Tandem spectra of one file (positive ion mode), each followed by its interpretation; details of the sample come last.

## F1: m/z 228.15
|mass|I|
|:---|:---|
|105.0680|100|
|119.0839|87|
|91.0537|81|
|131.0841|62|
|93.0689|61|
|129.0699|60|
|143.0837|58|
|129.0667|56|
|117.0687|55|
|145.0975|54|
By mass alone: 129.0699 C10H9+. Formula: undetermined. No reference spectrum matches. Retention 1052 s.

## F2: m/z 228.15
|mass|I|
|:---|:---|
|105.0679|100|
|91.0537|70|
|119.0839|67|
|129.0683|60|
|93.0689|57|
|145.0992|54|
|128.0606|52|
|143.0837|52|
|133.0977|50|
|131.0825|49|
Formula: undetermined. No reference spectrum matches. Retention 1051 s.

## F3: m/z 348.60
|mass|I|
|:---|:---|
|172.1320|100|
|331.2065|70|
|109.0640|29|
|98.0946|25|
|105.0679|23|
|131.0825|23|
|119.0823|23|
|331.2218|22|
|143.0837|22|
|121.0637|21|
Formula: undetermined. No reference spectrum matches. Retention 1053 s.

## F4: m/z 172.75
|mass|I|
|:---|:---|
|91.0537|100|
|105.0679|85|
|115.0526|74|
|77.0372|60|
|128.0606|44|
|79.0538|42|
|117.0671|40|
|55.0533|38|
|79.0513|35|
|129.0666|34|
Formula: undetermined. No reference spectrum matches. Retention 1054 s.

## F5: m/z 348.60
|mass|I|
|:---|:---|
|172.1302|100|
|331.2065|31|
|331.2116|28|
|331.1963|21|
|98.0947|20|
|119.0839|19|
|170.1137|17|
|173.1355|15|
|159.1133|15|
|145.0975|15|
Formula: undetermined. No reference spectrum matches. Retention 1055 s.

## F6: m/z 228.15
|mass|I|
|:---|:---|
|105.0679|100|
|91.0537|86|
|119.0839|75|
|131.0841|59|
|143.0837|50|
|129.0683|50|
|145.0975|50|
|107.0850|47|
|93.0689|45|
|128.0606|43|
Formula: undetermined. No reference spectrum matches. Retention 1050 s.

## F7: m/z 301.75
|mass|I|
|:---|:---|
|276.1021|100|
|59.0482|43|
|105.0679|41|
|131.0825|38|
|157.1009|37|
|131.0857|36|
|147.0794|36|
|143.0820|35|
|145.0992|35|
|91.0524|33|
Formula: undetermined. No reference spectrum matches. Retention 1054 s.

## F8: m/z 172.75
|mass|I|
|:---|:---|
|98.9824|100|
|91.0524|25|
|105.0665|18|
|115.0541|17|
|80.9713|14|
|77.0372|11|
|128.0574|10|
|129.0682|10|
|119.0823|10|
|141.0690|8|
Formula: undetermined. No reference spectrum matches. Retention 1056 s.

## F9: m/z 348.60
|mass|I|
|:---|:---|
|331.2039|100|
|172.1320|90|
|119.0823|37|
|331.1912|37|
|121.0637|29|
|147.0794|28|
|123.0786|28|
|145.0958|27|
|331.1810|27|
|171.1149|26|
Formula: undetermined. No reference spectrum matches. Retention 1051 s.

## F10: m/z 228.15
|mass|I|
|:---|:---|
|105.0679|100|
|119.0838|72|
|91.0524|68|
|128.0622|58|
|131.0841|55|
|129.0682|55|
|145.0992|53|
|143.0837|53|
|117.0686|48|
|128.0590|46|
Formula: undetermined. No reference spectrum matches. Retention 1053 s.

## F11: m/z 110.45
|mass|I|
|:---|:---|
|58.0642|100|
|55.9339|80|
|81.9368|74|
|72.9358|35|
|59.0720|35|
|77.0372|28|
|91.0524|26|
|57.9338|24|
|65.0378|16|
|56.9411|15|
Formula: undetermined. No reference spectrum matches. Retention 1055 s.

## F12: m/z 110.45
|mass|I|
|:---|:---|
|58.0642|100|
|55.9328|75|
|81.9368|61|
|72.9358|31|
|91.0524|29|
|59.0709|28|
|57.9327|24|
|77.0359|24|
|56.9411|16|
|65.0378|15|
Formula: undetermined. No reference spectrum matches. Retention 1054 s.

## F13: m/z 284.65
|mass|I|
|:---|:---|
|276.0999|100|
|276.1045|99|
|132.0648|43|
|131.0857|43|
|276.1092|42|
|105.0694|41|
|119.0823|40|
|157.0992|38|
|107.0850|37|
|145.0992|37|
Formula: undetermined. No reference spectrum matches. Retention 1055 s.

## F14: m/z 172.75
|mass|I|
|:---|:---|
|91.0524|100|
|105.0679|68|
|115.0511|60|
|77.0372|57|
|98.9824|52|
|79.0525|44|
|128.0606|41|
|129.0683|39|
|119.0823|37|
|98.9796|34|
Formula: undetermined. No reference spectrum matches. Retention 1054 s.

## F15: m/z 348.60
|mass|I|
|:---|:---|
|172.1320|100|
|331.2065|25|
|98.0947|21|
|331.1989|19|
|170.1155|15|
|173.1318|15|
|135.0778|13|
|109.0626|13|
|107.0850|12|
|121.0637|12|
Formula: undetermined. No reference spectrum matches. Retention 1055 s.

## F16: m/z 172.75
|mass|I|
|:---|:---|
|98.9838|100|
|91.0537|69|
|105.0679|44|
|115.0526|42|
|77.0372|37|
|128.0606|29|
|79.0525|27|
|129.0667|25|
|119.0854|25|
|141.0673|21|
Formula: undetermined. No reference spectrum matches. Retention 1055 s.

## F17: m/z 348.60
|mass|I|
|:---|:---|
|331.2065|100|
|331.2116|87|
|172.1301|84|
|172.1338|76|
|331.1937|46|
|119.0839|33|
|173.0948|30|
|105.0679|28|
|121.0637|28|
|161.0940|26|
Formula: undetermined. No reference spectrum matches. Retention 1051 s.

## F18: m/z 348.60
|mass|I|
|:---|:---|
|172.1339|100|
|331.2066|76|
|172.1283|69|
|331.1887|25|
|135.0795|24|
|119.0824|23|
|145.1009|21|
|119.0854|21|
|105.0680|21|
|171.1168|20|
By mass alone: 119.0854 C9H11+. Formula: undetermined. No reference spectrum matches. Retention 1052 s.

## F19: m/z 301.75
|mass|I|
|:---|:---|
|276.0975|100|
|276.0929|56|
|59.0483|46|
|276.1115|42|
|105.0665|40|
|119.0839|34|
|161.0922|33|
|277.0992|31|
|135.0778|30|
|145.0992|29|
Formula: undetermined. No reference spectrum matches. Retention 1055 s.

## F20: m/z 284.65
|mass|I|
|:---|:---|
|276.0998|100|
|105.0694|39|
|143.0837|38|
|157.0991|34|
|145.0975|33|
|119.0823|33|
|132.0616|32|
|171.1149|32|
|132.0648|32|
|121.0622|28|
Formula: undetermined. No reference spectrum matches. Retention 1054 s.

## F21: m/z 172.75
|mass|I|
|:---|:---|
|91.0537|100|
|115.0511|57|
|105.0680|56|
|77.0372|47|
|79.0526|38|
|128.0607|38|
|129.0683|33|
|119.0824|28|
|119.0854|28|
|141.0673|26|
Formula: undetermined. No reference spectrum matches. Retention 1052 s.

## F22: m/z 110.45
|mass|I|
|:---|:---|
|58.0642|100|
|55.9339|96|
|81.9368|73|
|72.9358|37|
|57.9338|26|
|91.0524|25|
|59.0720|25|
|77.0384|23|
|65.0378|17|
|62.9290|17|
Formula: undetermined. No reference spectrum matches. Retention 1052 s.

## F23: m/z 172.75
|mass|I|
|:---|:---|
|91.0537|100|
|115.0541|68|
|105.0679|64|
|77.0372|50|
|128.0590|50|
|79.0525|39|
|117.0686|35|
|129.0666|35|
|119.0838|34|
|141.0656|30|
Formula: undetermined. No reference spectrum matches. Retention 1053 s.

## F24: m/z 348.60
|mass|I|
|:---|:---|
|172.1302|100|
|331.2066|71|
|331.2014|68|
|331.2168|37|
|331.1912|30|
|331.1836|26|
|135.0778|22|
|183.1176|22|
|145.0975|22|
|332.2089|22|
Formula: undetermined. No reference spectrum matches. Retention 1053 s.

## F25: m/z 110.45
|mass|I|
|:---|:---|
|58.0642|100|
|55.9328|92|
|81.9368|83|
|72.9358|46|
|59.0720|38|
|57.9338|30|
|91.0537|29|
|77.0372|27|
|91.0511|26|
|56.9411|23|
Formula: undetermined. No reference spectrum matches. Retention 1054 s.

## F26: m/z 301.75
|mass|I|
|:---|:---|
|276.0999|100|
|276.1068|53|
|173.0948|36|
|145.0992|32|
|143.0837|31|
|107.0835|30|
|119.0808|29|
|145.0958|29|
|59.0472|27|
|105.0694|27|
Formula: undetermined. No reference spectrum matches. Retention 1055 s.

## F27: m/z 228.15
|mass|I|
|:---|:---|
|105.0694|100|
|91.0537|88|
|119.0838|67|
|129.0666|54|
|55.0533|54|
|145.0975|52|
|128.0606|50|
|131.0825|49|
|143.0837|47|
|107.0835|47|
Formula: undetermined. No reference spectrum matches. Retention 1054 s.

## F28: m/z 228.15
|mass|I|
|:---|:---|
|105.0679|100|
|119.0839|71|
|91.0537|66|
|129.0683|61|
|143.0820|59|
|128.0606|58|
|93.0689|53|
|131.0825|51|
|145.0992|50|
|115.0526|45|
Formula: undetermined. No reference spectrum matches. Retention 1054 s.

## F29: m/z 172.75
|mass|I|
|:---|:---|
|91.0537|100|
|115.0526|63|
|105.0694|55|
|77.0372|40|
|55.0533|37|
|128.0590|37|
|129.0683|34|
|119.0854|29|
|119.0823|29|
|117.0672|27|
Formula: undetermined. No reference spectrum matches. Retention 1051 s.

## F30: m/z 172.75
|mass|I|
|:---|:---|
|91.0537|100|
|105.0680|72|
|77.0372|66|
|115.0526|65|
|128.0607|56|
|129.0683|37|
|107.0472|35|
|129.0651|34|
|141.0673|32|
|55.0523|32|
Formula: undetermined. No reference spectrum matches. Retention 1052 s.

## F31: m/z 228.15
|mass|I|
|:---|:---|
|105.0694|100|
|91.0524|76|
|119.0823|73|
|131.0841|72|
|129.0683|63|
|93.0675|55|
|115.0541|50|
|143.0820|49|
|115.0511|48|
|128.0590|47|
By mass alone: 115.0541 C9H7+. Formula: undetermined. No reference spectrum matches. Retention 1055 s.

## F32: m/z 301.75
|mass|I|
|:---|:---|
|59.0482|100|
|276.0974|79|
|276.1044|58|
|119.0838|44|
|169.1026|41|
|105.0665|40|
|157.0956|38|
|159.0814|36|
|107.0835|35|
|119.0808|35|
Formula: undetermined. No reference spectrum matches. Retention 1053 s.

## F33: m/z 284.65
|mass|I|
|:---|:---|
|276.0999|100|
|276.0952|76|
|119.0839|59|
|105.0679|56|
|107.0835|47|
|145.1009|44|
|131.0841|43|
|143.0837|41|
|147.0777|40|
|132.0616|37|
Formula: undetermined. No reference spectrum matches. Retention 1055 s.

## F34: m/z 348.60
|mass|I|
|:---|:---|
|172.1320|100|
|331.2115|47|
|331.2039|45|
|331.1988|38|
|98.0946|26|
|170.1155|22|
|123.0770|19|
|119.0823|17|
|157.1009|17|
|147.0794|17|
Formula: undetermined. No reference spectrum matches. Retention 1054 s.

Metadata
Study organism: Water
Sample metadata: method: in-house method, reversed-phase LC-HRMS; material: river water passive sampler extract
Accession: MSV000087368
